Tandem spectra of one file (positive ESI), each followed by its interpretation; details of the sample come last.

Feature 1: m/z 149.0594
149.0597:999[C9H9O2+ (precursor)] 105.0335:770[C7H5O+] 93.0699:147[C7H9+] 107.0856:135 126.0551:115 97.0074:84 122.0193:80 79.0544:71[C6H7+] 138.0341:69 108.0443:59 131.0496:45[C9H7O+] 121.1006:44 95.0491:38[C6H7O+] 81.0700:37 106.0368:37 130.0078:35 69.0702:33 88.9525:33
Result: C9H9O2+; most likely C9H8O2 as [M+H]+. No structure assigned. Retention time: 5.7 min.
Possible structures for C9H8O2 [M+H]+ (probability): Vinyl benzoate, C=COC(=O)c1ccccc1 (0.08) | Cinnamic acid, O=C(O)C=Cc1ccccc1 (0.07) | other (0.85)

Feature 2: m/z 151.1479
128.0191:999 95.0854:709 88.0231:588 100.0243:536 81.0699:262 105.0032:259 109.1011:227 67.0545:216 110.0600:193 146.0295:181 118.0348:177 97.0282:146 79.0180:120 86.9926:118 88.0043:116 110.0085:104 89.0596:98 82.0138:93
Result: Ion formula C11H19+; adduct and structure open. Much of the strong signal is not assigned to this ion. Retention time: 5.9 min.

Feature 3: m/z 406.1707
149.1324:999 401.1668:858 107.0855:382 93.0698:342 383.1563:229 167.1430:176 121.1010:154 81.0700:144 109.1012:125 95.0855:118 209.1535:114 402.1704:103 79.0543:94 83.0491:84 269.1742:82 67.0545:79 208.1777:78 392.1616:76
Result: By mass alone: 167.1430 C11H19O+, 149.1324 C11H17+, 121.1010 C9H13+, 109.1012 C8H13+, 107.0855 C8H11+, 95.0855 C7H11+, 93.0698 C7H9+, 83.0491 C5H7O+, 81.0700 C6H9+, 79.0543 C6H7+, 67.0545 C5H7+. Formula: undetermined. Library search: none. Retention time: 5.8 min.

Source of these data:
Source: Homo sapiens
Mass spectrometer: Q Exactive
Study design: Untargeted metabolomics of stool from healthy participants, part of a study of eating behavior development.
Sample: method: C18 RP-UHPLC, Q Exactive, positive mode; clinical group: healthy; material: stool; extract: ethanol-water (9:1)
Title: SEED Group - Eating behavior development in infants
